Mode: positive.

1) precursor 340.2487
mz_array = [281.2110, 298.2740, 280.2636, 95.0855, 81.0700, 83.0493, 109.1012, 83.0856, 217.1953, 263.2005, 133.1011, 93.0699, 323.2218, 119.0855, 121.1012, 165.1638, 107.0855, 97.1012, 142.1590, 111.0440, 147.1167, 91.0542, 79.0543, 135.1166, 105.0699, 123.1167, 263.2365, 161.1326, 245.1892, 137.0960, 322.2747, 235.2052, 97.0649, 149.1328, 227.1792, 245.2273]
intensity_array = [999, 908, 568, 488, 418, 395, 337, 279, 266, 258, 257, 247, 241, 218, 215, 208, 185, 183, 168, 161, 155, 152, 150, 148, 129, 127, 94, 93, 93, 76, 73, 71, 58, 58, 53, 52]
assignment = ["C17H29O3+ loss of C2H5NO", "", "", "C7H11+", "C6H9+", "C5H7O+", "C8H13+", "C6H11+", "C16H25+", "C17H27O2+ loss of C2H7NO2", "", "C7H9+", "C19H31O4+ loss of NH3", "C9H11+", "", "C12H21+", "C8H11+", "C7H13+", "C9H20N+", "C6H7O2+", "C11H15+", "C7H7+", "C6H7+", "", "C8H9+", "", "C18H31O+ loss of CH3NO3", "C12H17+", "C17H25O+ loss of C2H9NO3", "C9H13O+", "", "C16H27O+", "C6H9O+", "C11H17+", "C17H23+", "C18H29+ loss of CH5NO4"]
Interpretation: Ion formula probably C19H34NO4+. This ion alone may not settle the call. (p = 0.76). Elutes at 9.0 min.

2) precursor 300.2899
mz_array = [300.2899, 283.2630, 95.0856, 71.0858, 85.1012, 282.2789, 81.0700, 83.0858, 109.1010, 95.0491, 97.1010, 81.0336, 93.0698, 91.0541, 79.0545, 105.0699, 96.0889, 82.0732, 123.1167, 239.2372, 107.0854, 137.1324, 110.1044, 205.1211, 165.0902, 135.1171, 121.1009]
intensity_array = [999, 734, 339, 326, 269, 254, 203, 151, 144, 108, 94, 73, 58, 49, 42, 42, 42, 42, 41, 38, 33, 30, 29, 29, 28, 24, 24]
assignment = ["C18H38NO2+ (precursor)", "C18H35O2+ loss of NH3", "C7H11+", "C5H11+", "C6H13+", "C18H36NO+ loss of H2O", "C6H9+", "C6H11+", "C8H13+", "C6H7O+", "C7H13+", "C5H5O+", "C7H9+", "C7H7+", "C6H7+", "C8H9+", "", "", "", "C16H31O+ loss of C2H7NO", "C8H11+", "C10H17+", "", "", "", "", ""]
Interpretation: Likely Palmitoylethanolamide, CCCCCCCCCCCCCCCC(=O)NCCO or a close isomer (C18H37NO2, [M+H]+). (p = 0.87). Elutes at 9.0 min.
Structure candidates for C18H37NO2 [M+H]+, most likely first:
0.37 Palmitoylethanolamide, CCCCCCCCCCCCCCCC(=O)NCCO
0.04 2-aminoethyl hexadecanoate, CCCCCCCCCCCCCCCC(=O)OCCN
0.59 none of these

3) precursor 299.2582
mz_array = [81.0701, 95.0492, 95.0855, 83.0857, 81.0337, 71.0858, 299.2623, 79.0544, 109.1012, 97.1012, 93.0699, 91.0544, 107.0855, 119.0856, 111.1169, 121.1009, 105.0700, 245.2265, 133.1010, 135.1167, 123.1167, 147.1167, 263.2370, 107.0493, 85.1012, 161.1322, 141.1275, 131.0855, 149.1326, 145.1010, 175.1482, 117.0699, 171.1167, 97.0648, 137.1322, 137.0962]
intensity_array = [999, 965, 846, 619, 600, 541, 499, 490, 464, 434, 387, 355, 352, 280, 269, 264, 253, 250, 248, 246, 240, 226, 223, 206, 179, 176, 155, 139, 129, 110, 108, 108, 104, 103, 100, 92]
assignment = ["C6H9+", "C6H7O+", "C7H11+", "C6H11+", "C5H5O+", "C5H11+", "", "C6H7+", "C8H13+", "C7H13+", "C7H9+", "C7H7+", "C8H11+", "C9H11+", "C8H15+", "", "C8H9+", "C18H29+ loss of 3 H2O", "", "", "", "C11H15+", "C18H31O+ loss of 2 H2O", "C7H7O+", "C6H13+", "C12H17+", "C9H17O+", "C10H11+", "C11H17+", "C11H13+", "", "C9H9+", "", "C6H9O+", "C10H17+", "C9H13O+"]
Interpretation: A weak lead: MG 15:0, C18H36O4, [M+H-H2O]+. (p = 0.53). Elutes at 9.0 min.

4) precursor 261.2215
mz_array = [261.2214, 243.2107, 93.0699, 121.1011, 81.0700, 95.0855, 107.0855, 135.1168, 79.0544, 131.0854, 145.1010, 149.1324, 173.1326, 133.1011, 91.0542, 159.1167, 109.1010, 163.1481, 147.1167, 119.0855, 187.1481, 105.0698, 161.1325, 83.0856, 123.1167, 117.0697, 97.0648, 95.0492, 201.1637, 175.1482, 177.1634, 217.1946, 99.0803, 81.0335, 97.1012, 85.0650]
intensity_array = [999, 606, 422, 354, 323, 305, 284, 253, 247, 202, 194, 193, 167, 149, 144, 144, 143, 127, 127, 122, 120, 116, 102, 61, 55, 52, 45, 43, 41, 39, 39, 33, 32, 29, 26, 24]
assignment = ["C18H29O+ (precursor)", "C18H27+ loss of H2O", "C7H9+", "", "C6H9+", "C7H11+", "C8H11+", "", "C6H7+", "C10H11+", "C11H13+", "C11H17+", "C13H17+ loss of C5H12O", "", "C7H7+", "C12H15+", "C8H13+", "C12H19+ loss of C6H10O", "C11H15+", "C9H11+", "C14H19+ loss of C4H10O", "C8H9+", "C12H17+", "C6H11+", "", "C9H9+", "C6H9O+", "C6H7O+", "C15H21+ loss of C3H8O", "C13H19+ loss of C5H10O", "C13H21+ loss of C5H8O", "C16H25+ loss of C2H4O", "C6H11O+", "C5H5O+", "C7H13+", ""]
Interpretation: A weak lead: FA 18:3, C18H30O2, [M+H-H2O]+. (p = 0.54). Elutes at 9.0 min.

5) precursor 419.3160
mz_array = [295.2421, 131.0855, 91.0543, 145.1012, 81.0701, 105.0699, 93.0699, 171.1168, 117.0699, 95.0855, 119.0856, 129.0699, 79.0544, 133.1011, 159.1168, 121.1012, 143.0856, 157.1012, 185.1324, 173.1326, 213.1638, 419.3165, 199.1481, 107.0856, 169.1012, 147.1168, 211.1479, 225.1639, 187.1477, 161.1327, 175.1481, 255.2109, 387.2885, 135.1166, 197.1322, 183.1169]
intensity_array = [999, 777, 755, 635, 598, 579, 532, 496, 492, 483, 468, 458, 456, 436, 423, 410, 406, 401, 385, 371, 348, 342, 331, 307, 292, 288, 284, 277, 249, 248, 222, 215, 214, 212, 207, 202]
assignment = ["", "C10H11+", "C7H7+", "C11H13+", "C6H9+", "C8H9+", "C7H9+", "C13H15+", "C9H9+", "C7H11+", "C9H11+", "C10H9+", "C6H7+", "", "C12H15+", "", "C11H11+", "C12H13+", "C14H17+", "C13H17+", "C16H21+", "C26H43O4+ (precursor)", "C15H19+", "C8H11+", "C13H13+", "C11H15+", "C16H19+", "C17H21+", "C14H19+", "C12H17+", "C13H19+", "C19H27+", "C25H39O3+ loss of CH4O", "", "C15H17+", "C14H15+"]
Interpretation: Composition C26H43O4+; not identified further. (p = 0.96). Elutes at 9.0 min.

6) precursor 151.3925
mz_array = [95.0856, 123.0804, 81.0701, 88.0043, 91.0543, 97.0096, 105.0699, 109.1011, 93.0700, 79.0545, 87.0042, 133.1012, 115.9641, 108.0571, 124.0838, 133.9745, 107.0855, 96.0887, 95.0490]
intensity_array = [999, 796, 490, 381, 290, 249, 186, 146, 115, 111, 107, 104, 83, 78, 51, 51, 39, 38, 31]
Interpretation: Not annotated. Elutes at 9.1 min.

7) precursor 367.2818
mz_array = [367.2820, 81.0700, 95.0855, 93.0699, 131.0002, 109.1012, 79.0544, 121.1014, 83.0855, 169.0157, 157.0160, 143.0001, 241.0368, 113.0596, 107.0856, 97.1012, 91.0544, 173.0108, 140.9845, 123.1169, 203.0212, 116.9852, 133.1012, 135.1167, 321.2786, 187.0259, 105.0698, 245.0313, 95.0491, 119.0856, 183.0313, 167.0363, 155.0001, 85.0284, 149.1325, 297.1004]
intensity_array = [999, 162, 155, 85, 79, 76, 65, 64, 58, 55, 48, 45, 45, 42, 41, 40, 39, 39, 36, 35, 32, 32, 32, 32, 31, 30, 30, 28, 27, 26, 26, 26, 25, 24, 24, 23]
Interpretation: Small ions: 149.1325 C11H17+, 119.0856 C9H11+, 113.0596 C6H9O2+, 109.1012 C8H13+, 107.0856 C8H11+, 105.0698 C8H9+, 97.1012 C7H13+, 95.0855 C7H11+, 95.0491 C6H7O+, 93.0699 C7H9+, 91.0544 C7H7+, 85.0284 C4H5O2+, 83.0855 C6H11+, 81.0700 C6H9+, 79.0544 C6H7+. Possible markers: 91.0544 (benzyl or tropylium). Elutes at 9.1 min.

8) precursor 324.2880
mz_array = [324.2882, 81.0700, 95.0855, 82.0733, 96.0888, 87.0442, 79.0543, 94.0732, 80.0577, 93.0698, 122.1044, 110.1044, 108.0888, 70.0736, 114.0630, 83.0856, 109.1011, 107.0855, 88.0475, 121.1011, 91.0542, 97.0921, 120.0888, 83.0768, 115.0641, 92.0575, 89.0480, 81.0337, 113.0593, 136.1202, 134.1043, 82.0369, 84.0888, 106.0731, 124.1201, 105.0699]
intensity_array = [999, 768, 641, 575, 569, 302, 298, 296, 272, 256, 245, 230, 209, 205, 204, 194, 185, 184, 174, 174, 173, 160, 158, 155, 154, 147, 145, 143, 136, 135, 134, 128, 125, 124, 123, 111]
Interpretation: Small ions: 113.0593 C6H9O2+, 109.1011 C8H13+, 107.0855 C8H11+, 105.0699 C8H9+, 95.0855 C7H11+, 93.0698 C7H9+, 91.0542 C7H7+, 87.0442 C4H7O2+, 83.0856 C6H11+, 81.0700 C6H9+, 81.0337 C5H5O+, 79.0543 C6H7+. Possible markers: 91.0542 (benzyl or tropylium). Elutes at 9.2 min.

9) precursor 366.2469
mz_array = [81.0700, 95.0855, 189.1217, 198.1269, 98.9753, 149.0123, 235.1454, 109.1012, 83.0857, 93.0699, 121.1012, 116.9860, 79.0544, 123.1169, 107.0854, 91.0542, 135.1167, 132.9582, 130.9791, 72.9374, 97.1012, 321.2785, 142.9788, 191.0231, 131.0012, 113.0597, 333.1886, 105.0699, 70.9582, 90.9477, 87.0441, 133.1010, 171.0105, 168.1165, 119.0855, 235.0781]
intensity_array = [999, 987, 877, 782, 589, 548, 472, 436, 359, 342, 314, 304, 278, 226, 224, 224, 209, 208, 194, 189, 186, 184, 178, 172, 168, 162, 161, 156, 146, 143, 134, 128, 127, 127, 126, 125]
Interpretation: Small ions: 119.0855 C9H11+, 113.0597 C6H9O2+, 109.1012 C8H13+, 107.0854 C8H11+, 105.0699 C8H9+, 97.1012 C7H13+, 95.0855 C7H11+, 93.0699 C7H9+, 91.0542 C7H7+, 87.0441 C4H7O2+, 83.0857 C6H11+, 81.0700 C6H9+, 79.0544 C6H7+. Possible markers: 91.0542 (benzyl or tropylium). Elutes at 9.2 min.

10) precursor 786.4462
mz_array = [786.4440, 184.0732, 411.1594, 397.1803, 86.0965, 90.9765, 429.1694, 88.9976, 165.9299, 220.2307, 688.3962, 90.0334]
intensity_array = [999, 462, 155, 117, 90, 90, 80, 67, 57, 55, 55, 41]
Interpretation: Small ions: 90.0334 C6H4N+, 86.0965 C5H12N+. Elutes at 9.2 min.

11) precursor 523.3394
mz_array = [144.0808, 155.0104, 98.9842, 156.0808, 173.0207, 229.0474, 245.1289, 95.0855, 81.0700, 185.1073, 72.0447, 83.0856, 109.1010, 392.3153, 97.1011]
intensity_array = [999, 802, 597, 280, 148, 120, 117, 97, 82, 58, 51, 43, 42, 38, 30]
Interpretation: Small ions: 156.0808 C11H10N+, 144.0808 C10H10N+, 95.0855 C7H11+, 81.0700 C6H9+, 72.0447 C3H6NO+. Elutes at 9.2 min.

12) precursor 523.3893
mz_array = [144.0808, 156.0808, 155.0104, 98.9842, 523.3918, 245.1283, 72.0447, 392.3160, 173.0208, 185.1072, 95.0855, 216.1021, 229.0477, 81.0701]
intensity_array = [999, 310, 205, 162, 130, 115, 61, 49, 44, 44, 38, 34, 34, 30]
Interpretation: Formula candidates: C33H51N2O3+ (77% of fragment height). Small ions: 156.0808 C11H10N+, 144.0808 C10H10N+, 72.0447 C3H6NO+. Elutes at 9.2 min.

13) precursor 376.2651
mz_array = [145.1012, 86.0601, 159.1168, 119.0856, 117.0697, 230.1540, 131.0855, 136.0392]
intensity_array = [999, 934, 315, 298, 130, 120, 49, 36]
assignment = ["C11H13+", "C4H8NO+", "C12H15+", "C9H11+", "C9H9+", "C15H20NO+", "C10H11+", ""]
Interpretation: Ion formula probably C26H34NO+. (p = 0.58). Elutes at 9.3 min.

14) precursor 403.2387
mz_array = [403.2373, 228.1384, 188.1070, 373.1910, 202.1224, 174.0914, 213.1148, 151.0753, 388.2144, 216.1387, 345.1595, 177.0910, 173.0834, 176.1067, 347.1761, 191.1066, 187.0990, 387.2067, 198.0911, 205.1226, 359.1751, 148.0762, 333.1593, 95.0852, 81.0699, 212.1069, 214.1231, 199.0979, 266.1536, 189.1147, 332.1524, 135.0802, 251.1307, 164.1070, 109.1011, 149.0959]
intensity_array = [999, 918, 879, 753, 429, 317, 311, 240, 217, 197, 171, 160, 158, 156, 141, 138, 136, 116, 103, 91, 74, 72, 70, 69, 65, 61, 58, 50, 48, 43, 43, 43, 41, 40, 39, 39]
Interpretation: Formula candidates: C26H31N2O2+ (100% of fragment height). Losses from the precursor: C4H8 to 347.1761. Small ions: 151.0753 C9H11O2+, 95.0852 C7H11+, 81.0699 C6H9+. Elutes at 9.3 min.

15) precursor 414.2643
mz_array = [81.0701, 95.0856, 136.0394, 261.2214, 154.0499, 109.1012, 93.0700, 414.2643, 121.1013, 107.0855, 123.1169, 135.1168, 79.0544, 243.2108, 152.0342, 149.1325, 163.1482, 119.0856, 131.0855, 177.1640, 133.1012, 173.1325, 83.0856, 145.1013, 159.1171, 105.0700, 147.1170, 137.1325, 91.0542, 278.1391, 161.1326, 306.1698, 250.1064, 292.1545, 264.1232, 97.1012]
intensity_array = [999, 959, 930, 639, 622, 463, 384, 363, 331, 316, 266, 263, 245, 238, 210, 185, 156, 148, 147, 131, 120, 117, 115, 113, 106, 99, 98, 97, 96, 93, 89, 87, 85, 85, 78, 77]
assignment = ["C6H9+", "C7H11+", "C7H6NO2+", "C18H29O+", "C7H8NO3+", "C8H13+", "C7H9+", "C25H36NO4+ (precursor)", "", "C8H11+", "", "", "C6H7+", "C18H27+", "C7H6NO3+", "C11H17+", "C12H19+", "C9H11+", "C10H11+", "C13H21+", "", "C13H17+", "C6H11+", "C11H13+", "C12H15+", "C8H9+", "C11H15+", "C10H17+", "C7H7+", "C15H20NO4+", "C12H17+", "C17H24NO4+", "C13H16NO4+", "C16H22NO4+", "C14H18NO4+", "C7H13+"]
Interpretation: A weak lead: FA 18:3 amide of 5-aminosalicylic acid, C25H35NO4, [M+H]+. (p = 0.52). Elutes at 9.3 min.

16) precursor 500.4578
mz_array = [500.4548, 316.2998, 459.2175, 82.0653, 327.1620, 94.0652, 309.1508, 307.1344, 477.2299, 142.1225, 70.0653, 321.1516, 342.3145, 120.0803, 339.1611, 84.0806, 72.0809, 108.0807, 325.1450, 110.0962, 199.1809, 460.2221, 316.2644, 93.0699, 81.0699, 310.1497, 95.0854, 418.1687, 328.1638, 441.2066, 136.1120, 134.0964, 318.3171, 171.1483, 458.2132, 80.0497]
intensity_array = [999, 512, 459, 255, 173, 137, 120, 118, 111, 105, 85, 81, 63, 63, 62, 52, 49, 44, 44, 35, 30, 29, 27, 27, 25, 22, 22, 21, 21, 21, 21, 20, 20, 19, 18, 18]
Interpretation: Small ions: 142.1225 C8H16NO+, 120.0803 C8H10N+, 110.0962 C7H12N+, 108.0807 C7H10N+, 94.0652 C6H8N+, 93.0699 C7H9+, 84.0806 C5H10N+, 82.0653 C5H8N+, 72.0809 C4H10N+, 70.0653 C4H8N+. Possible markers: 70.0653 (proline immonium). Elutes at 9.3 min.

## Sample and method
Listed for the study as a whole: Homo sapiens, Solanum lycopersicum
Instrument: Q Exactive
Method: C18 chromatography, positive mode, Q Exactive
Extract: 70/30 methanol/water, SPE
Material: human fecal extract
Group: mixture percent fecal 1_fecal 2_tomato_serum: 100_0_0_0
Title: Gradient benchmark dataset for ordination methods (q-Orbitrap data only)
